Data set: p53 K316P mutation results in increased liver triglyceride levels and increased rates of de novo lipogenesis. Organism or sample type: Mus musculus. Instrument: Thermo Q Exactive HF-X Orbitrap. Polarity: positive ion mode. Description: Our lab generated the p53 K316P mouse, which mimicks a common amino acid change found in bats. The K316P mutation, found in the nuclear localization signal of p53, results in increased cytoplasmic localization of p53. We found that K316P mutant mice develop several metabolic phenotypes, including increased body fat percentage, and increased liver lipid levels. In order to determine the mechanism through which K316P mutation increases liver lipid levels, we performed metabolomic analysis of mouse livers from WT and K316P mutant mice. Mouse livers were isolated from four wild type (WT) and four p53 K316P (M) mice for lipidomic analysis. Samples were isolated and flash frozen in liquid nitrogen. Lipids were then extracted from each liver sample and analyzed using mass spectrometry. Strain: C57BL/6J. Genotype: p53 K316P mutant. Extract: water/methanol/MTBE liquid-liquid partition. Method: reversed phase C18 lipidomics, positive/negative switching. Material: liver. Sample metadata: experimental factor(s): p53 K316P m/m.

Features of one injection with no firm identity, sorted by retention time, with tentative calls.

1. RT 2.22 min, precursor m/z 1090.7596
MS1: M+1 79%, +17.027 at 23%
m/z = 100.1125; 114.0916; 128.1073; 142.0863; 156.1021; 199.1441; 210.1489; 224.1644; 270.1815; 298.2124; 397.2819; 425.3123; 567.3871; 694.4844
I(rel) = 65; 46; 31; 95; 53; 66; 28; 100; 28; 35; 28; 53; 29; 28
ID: Likely formula C55H99N11O11 ([M+H]+, ion C55H100N11O11+). (p = 0.78).
Possible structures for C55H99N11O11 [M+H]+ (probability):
0.17 CCC1NC(=O)CN(C)C(=O)C(C(C)C)N(C)C(=O)C(CC(C)C)N(C)C(=O)C(CC(C)C)N(C)C(=O)C(C)NC(=O)C(C)NC(=O)C(CC(C)C)N(C)C(=O)C(C(C)C)NC(=O)C(CC(C)C)N(C)C(=O)CN(C)C1=O
0.83 other
Assigned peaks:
100.1125 = C6H14N+
114.0916 = C6H12NO+
128.1073 = C7H14NO+
142.0863 = C7H12NO2+
156.1021 = C8H14NO2+
199.1441 = C10H19N2O2+
210.1489 = C12H20NO2+
224.1644 = C13H22NO2+
270.1815 = C13H24N3O3+

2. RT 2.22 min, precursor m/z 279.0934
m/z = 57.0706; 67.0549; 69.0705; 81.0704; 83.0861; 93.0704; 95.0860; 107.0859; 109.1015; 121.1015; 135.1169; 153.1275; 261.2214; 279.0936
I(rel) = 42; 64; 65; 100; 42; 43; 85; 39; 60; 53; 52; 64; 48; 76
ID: Composition C18H16OP+; not identified further. The spectrum may be mixed.

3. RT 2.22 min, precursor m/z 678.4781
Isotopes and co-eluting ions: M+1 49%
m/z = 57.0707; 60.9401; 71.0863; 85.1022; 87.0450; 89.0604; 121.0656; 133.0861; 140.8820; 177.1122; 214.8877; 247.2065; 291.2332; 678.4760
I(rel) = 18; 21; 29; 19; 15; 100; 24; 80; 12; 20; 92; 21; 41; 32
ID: Tentatively CC(C)CCCCCCc1ccc(OCCOCCOCCOCCOCCOCCOCCOCCOCCOCCO)cc1 or a related isomer (C35H64O11, [M+NH4]+). Class: Phenol ethers. (p = 0.52).
Possible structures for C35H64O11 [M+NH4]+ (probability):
0.29 CCCCCCCCCc1ccc(OCCOCCOCCOCCOCCOCCOCCOCCOCCOCCO)cc1
0.14 CCCCCCC(C)(C)c1ccc(OCCOCCOCCOCCOCCOCCOCCOCCOCCOCCO)cc1
0.06 CC(C)C(C)CC(C)(C)c1ccc(OCCOCCOCCOCCOCCOCCOCCOCCOCCOCCO)cc1
0.03 CC(C)CCCCCCc1ccc(OCCOCCOCCOCCOCCOCCOCCOCCOCCOCCO)cc1
0.48 other
Assigned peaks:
57.0707 = C4H9+
71.0863 = C5H11+
85.1022 = C6H13+
87.0450 = C4H7O2+
89.0604 = C4H9O2+
121.0656 = C8H9O+
133.0861 = C6H13O3+
177.1122 = C8H17O4+
247.2065 = C17H27O+
291.2332 = C19H31O2+
678.4760 = precursor

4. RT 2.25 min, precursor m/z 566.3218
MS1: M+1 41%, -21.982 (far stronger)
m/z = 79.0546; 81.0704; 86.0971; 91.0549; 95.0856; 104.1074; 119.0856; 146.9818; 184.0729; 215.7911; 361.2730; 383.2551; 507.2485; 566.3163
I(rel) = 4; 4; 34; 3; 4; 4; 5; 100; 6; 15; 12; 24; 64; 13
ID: Likely formula C28H50NO7P ([M+Na]+, ion C28H50NNaO7P+). Class: Glycerophospholipids. (p = 0.96).
Assigned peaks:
86.0971 = C5H12N+
95.0856 = C7H11+
104.1074 = C5H14NO+
119.0856 = C9H11+
146.9818 = C2H5NaO4P+
361.2730 = C21H38NaO3+
507.2485 = C25H41NaO7P+ loss of C3H9N

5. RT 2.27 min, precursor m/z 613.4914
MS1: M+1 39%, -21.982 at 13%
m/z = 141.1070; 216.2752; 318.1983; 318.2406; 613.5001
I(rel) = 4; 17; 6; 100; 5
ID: Best ion formula, uncertain: C36H66N2NaO4+. This ion alone may not settle the call. (p = 0.78).
Assigned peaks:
318.2406 = C18H33NNaO2+
613.5001 = precursor

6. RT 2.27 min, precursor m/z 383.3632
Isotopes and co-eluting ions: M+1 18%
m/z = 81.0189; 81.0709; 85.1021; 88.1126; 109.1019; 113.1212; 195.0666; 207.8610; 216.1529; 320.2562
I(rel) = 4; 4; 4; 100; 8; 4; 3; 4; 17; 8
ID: Best ion formula, uncertain: C23H47N2O2+. This scan alone may not settle the call. (p = 0.69).
Assigned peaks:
81.0709 = C6H9+
88.1126 = C5H14N+
109.1019 = C8H13+

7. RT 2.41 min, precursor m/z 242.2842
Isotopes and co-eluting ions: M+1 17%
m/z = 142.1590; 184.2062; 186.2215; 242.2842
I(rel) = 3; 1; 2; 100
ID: [M]+ of C16H36N; probably Tetrabutylammonium, CCCC[N+](CCCC)(CCCC)CCCC or a near isomer. (p = 0.88).
Possible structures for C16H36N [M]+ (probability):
0.48 Tetrabutylammonium, CCCC[N+](CCCC)(CCCC)CCCC
0.52 other
Assigned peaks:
142.1590 = C9H20N+ loss of C7H16
184.2062 = C12H26N+ loss of C4H10
186.2215 = C12H28N+ loss of C4H8
242.2842 = precursor

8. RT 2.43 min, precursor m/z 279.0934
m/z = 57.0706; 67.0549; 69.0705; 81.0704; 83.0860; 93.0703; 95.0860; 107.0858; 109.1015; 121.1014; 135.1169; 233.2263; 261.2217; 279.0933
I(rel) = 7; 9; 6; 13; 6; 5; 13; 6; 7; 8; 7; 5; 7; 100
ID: Composition C18H16OP+; not identified further. The spectrum may be mixed.

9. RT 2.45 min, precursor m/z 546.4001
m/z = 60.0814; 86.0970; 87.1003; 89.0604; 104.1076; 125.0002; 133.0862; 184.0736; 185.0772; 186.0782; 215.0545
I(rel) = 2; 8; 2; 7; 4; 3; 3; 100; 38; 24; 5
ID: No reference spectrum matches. Formula: undetermined. By mass alone: 89.0604 C4H9O2+, 86.0970 C5H12N+. The spectrum may be mixed.

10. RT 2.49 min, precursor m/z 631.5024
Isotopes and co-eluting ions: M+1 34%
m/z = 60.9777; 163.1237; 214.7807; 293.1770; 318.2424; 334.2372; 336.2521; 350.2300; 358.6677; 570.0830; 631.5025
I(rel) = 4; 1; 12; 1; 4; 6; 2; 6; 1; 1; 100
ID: Best ion formula, uncertain: C36H68N2NaO5+. This scan alone may not settle the call. (p = 0.69).
Assigned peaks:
163.1237 = C10H15N2+
293.1770 = C17H25O4+
318.2424 = C18H33NNaO2+
334.2372 = C18H33NNaO3+
336.2521 = C18H35NNaO3+
350.2300 = C18H33NNaO4+
631.5025 = precursor

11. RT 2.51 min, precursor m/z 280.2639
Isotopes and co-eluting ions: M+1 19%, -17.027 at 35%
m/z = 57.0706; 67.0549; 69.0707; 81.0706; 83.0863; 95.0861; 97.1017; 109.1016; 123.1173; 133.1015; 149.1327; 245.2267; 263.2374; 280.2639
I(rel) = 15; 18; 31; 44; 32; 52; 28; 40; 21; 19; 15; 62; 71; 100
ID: Composition C18H34NO+; not identified further. Class: Fatty Acyls. (p = 1.00).
Assigned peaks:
57.0706 = C4H9+
67.0549 = C5H7+
69.0707 = C5H9+
81.0706 = C6H9+ loss of C12H25NO
83.0863 = C6H11+ loss of C12H23NO
95.0861 = C7H11+ loss of C11H23NO
97.1017 = C7H13+ loss of C11H21NO
109.1016 = C8H13+ loss of C10H21NO
123.1173 = C9H15+ loss of C9H19NO
133.1015 = C10H13+ loss of C8H21NO
149.1327 = C11H17+ loss of C7H17NO
245.2267 = C18H29+ loss of H2O + NH3
263.2374 = C18H31O+ loss of NH3
280.2639 = precursor

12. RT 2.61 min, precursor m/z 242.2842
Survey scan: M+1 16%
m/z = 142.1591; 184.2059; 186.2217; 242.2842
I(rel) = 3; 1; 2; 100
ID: [M]+ of C16H36N; probably Tetrabutylammonium, CCCC[N+](CCCC)(CCCC)CCCC or a near isomer. Class: Organonitrogen compounds. (p = 0.88).
Possible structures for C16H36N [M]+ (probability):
0.48 Tetrabutylammonium, CCCC[N+](CCCC)(CCCC)CCCC
0.52 other
Assigned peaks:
142.1591 = C9H20N+ loss of C7H16
184.2059 = C12H26N+ loss of C4H10
186.2217 = C12H28N+ loss of C4H8
242.2842 = precursor

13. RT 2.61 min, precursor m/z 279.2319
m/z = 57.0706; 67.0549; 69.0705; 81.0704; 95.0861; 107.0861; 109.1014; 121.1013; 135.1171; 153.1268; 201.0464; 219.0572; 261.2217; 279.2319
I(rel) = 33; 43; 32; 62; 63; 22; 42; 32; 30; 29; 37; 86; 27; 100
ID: Composition C18H31O2+; not identified further. (p = 1.00) The spectrum may be mixed.
Assigned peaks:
57.0706 = C4H9+
67.0549 = C5H7+
69.0705 = C5H9+
81.0704 = C6H9+ loss of C12H22O2
95.0861 = C7H11+ loss of C11H20O2
107.0861 = C8H11+ loss of C10H20O2
109.1014 = C8H13+ loss of C10H18O2
121.1013 = C9H13+ loss of C9H18O2
135.1171 = C10H15+ loss of C8H16O2
261.2217 = C18H29O+ loss of H2O
279.2319 = precursor

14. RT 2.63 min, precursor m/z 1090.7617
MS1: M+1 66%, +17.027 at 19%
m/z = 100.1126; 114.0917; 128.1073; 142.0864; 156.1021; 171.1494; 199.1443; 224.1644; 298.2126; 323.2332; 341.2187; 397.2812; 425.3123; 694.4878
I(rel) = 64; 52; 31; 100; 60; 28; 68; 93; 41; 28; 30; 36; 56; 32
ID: Likely formula C55H99N11O11 ([M+H]+, ion C55H100N11O11+). (p = 0.78).
Possible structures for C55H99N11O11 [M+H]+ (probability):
0.17 CCC1NC(=O)CN(C)C(=O)C(C(C)C)N(C)C(=O)C(CC(C)C)N(C)C(=O)C(CC(C)C)N(C)C(=O)C(C)NC(=O)C(C)NC(=O)C(CC(C)C)N(C)C(=O)C(C(C)C)NC(=O)C(CC(C)C)N(C)C(=O)CN(C)C1=O
0.83 other
Assigned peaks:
100.1126 = C6H14N+
114.0917 = C6H12NO+
128.1073 = C7H14NO+
142.0864 = C7H12NO2+
156.1021 = C8H14NO2+
171.1494 = C9H19N2O+
199.1443 = C10H19N2O2+
224.1644 = C13H22NO2+
298.2126 = C15H28N3O3+
323.2332 = C18H31N2O3+

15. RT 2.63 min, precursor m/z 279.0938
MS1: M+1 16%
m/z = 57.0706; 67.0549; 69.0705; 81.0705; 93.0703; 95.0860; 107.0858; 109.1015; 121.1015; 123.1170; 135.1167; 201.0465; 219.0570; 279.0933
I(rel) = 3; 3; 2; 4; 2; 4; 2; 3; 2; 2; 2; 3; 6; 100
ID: Composition C18H16OP+; not identified further.

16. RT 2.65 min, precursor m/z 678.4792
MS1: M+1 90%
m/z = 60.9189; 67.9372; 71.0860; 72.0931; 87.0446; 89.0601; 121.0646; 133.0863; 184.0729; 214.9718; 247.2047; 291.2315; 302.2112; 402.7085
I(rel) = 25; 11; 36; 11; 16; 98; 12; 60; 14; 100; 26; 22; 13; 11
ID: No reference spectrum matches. Formula: undetermined. By mass alone: 133.0863 C6H13O3+, 89.0601 C4H9O2+, 87.0446 C4H7O2+, 71.0860 C5H11+.

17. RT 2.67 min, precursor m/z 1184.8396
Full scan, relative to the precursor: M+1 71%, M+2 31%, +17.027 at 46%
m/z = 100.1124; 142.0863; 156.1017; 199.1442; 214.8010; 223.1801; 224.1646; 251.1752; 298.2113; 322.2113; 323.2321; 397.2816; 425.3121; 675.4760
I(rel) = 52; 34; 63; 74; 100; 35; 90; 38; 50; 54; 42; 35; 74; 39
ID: Composition C62H110N11O11+; not identified further. (p = 0.92).
Assigned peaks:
100.1124 = C6H14N+
142.0863 = C7H12NO2+
156.1017 = C8H14NO2+
199.1442 = C10H19N2O2+
223.1801 = C11H21N5+•
224.1646 = C13H22NO2+
298.2113 = C11H24N9O+
322.2113 = C13H24N9O+
323.2321 = C14H27N8O+

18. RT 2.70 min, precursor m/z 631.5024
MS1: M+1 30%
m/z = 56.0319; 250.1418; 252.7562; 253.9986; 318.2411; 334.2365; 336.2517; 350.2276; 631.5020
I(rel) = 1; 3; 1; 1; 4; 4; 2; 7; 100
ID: Best ion formula, uncertain: C36H68N2NaO5+. (p = 0.70).
Assigned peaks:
250.1418 = C12H21NNaO3+
318.2411 = C18H33NNaO2+
334.2365 = C18H33NNaO3+
336.2517 = C18H35NNaO3+
631.5020 = precursor

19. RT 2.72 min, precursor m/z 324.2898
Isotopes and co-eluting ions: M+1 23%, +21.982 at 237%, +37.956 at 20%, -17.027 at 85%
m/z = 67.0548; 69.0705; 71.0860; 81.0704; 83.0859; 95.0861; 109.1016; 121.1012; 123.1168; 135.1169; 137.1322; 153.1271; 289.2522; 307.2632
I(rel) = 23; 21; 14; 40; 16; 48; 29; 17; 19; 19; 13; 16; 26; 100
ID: Likely formula C20H34O2 ([M+NH4]+, ion C20H38NO2+). (p = 0.84).
Assigned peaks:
67.0548 = C5H7+
69.0705 = C5H9+
71.0860 = C5H11+
81.0704 = C6H9+
83.0859 = C6H11+
95.0861 = C7H11+
109.1016 = C8H13+
121.1012 = C9H13+
123.1168 = C9H15+
135.1169 = C10H15+ loss of C10H23NO2
137.1322 = C10H17+ loss of C10H21NO2
153.1271 = C10H17O+ loss of C10H21NO
307.2632 = C20H35O2+ loss of NH3

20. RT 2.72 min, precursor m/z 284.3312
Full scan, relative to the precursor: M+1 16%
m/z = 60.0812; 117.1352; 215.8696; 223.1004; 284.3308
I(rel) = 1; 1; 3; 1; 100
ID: Composition C19H42N+; not identified further.

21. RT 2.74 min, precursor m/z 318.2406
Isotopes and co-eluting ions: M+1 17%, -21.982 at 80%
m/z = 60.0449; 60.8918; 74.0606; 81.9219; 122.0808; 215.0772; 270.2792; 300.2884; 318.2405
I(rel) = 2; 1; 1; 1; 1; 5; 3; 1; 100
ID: Composition C18H33NNaO2+; not identified further. This ion alone may not settle the call.

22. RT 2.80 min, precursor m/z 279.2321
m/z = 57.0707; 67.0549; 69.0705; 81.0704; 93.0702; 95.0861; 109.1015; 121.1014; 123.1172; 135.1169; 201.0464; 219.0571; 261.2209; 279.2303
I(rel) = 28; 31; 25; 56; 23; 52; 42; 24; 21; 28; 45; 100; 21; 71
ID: Composition C18H31O2+; not identified further. (p = 1.00) The spectrum may be mixed.
Assigned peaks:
57.0707 = C4H9+
67.0549 = C5H7+
69.0705 = C5H9+
81.0704 = C6H9+ loss of C12H22O2
93.0702 = C7H9+ loss of C11H22O2
95.0861 = C7H11+ loss of C11H20O2
109.1015 = C8H13+ loss of C10H18O2
121.1014 = C9H13+ loss of C9H18O2
123.1172 = C9H15+ loss of C9H16O2
135.1169 = C10H15+ loss of C8H16O2
279.2303 = precursor

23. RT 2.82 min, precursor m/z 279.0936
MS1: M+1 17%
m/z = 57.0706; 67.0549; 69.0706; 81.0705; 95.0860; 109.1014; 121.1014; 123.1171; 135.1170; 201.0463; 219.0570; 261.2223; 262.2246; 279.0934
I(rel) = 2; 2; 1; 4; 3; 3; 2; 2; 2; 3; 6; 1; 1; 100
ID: Composition C18H16OP+; not identified further.

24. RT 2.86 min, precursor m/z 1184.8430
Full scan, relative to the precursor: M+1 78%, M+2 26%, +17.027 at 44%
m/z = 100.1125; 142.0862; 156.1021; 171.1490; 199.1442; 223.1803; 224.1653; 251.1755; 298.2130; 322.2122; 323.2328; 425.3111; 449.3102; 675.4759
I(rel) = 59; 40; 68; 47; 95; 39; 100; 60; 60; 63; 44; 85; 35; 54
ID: Tentatively CC=CCC(C)C=C1C(=O)NC(CC)C(=O)N(C)CC(=O)N(C)C(CC(C)C)C(=O)NC(C(C)C)C(=O)N(C)C(CC(C)C)C(=O)NC(C)C(=O)NC(C)C(=O)N(C)C(CC(C)C)C(=O)N(C)C(CC(C)C)C(=O)N(C)C(C(C)C)C(=O)N1C or a related isomer (C62H109N11O11, [M+H]+). (p = 0.52).
Possible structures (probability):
0.21 CC=CCC(C)C=C1C(=O)NC(CC)C(=O)N(C)CC(=O)N(C)C(CC(C)C)C(=O)NC(C(C)C)C(=O)N(C)C(CC(C)C)C(=O)NC(C)C(=O)NC(C)C(=O)N(C)C(CC(C)C)C(=O)N(C)C(CC(C)C)C(=O)N(C)C(C(C)C)C(=O)N1C as [M+H]+
0.05 CC=CCC(C)C1CC(C)C2C(=O)N(C)C1C(=O)NC(CC)C(=O)N(C)CC(=O)N(C)C(CC(C)C)C(=O)NC(C(C)C)C(=O)N(C)C(CC(C)C)C(=O)NC(C)C(=O)NC(C)C(=O)N(C)C(CC(C)C)C(=O)N(C)C(CC(C)C)C(=O)N2C as [M+H]+
0.03 Isocyclosporin A, CC=CCC(C)C1OC(=O)C(C(C)C)N(C)C(=O)C(CC(C)C)N(C)C(=O)C(CC(C)C)N(C)C(=O)C(C)NC(=O)C(C)NC(=O)C(CC(C)C)N(C)C(=O)C(C(C)C)NC(=O)C(CC(C)C)N(C)C(=O)CN(C)C(=O)C(CC)NC(=O)C1NC as [M+H-H2O]+
0.71 other
Assigned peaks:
100.1125 = C6H14N+
142.0862 = C7H12NO2+
156.1021 = C8H14NO2+
171.1490 = C9H19N2O+
199.1442 = C10H19N2O2+
223.1803 = C11H21N5+•
224.1653 = C13H22NO2+
251.1755 = C14H23N2O2+
298.2130 = C15H28N3O3+

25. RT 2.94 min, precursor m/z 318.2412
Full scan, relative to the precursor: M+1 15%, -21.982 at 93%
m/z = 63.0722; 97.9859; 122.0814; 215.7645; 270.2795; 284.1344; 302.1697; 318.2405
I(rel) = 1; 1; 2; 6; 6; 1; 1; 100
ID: Composition C18H33NNaO2+; not identified further. This ion alone may not settle the call.

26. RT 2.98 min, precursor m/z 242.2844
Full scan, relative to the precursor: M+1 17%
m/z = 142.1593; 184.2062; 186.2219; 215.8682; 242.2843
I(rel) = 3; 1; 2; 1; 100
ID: [M]+ of C16H36N; probably Tetrabutylammonium, CCCC[N+](CCCC)(CCCC)CCCC or a near isomer. Class: Organonitrogen compounds. (p = 0.88).
Possible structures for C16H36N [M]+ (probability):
0.48 Tetrabutylammonium, CCCC[N+](CCCC)(CCCC)CCCC
0.52 other
Assigned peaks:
142.1593 = C9H20N+ loss of C7H16
184.2062 = C12H26N+ loss of C4H10
186.2219 = C12H28N+ loss of C4H8
242.2843 = precursor

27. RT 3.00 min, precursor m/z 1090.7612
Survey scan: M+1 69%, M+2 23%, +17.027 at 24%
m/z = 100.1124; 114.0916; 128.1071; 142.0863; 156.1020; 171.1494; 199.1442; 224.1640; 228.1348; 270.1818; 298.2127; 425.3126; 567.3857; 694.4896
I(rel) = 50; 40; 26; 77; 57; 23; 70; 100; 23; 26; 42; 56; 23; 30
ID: Likely formula C55H99N11O11 ([M+H]+, ion C55H100N11O11+). (p = 0.78).
Possible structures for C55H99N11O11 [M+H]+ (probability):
0.17 CCC1NC(=O)CN(C)C(=O)C(C(C)C)N(C)C(=O)C(CC(C)C)N(C)C(=O)C(CC(C)C)N(C)C(=O)C(C)NC(=O)C(C)NC(=O)C(CC(C)C)N(C)C(=O)C(C(C)C)NC(=O)C(CC(C)C)N(C)C(=O)CN(C)C1=O
0.83 other
Assigned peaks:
100.1124 = C6H14N+
114.0916 = C6H12NO+
128.1071 = C7H14NO+
142.0863 = C7H12NO2+
156.1020 = C8H14NO2+
171.1494 = C9H19N2O+
199.1442 = C10H19N2O2+
224.1640 = C11H20N4O+•
228.1348 = C10H18N3O3+
270.1818 = C13H24N3O3+
298.2127 = C15H28N3O3+

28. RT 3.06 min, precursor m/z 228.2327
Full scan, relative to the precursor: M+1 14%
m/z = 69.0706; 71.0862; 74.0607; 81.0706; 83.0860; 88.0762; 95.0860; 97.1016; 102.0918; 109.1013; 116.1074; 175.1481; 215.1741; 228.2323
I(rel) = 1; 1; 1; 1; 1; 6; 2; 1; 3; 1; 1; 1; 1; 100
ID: [M+H]+ of C14H29NO; probably Tetradecanamide, CCCCCCCCCCCCCC(N)=O or a near isomer. Class: Fatty Acyls. (p = 0.70).
Possible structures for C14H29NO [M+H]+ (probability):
0.70 Tetradecanamide, CCCCCCCCCCCCCC(N)=O
0.30 other
Assigned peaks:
69.0706 = C5H9+ loss of C9H21NO
71.0862 = C5H11+ loss of C9H19NO
74.0607 = C3H8NO+ loss of C11H22
81.0706 = C6H9+ loss of C8H21NO
83.0860 = C6H11+ loss of C8H19NO
88.0762 = C4H10NO+ loss of C10H20
95.0860 = C7H11+ loss of C7H19NO
97.1016 = C7H13+ loss of C7H17NO
102.0918 = C5H12NO+ loss of C9H18
109.1013 = C8H13+ loss of C6H17NO
116.1074 = C6H14NO+ loss of C8H16
228.2323 = precursor

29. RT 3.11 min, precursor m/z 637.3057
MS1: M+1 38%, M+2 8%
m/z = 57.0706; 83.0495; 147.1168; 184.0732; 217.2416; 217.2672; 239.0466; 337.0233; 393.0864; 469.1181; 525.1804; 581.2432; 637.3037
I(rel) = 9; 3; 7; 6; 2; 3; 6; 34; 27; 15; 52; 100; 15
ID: [M+H]+ of C33H50O8P2; best candidate, uncertain: CC(C)(C)c1ccc(OP2(=O)OCC3(CO2)COP(=O)(Oc2ccc(C(C)(C)C)cc2C(C)(C)C)OC3)c(C(C)(C)C)c1. Class: Organic phosphoric acids and derivatives. (p = 0.65).
Possible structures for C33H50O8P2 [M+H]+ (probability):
0.65 CC(C)(C)c1ccc(OP2(=O)OCC3(CO2)COP(=O)(Oc2ccc(C(C)(C)C)cc2C(C)(C)C)OC3)c(C(C)(C)C)c1
0.35 other
Assigned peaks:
57.0706 = C4H9+
147.1168 = C11H15+
239.0466 = C11H12O4P+
393.0864 = C15H23O8P2+
469.1181 = C21H27O8P2+ loss of C12H24
525.1804 = C25H35O8P2+ loss of C8H16
581.2432 = C29H43O8P2+ loss of C4H8
637.3037 = precursor
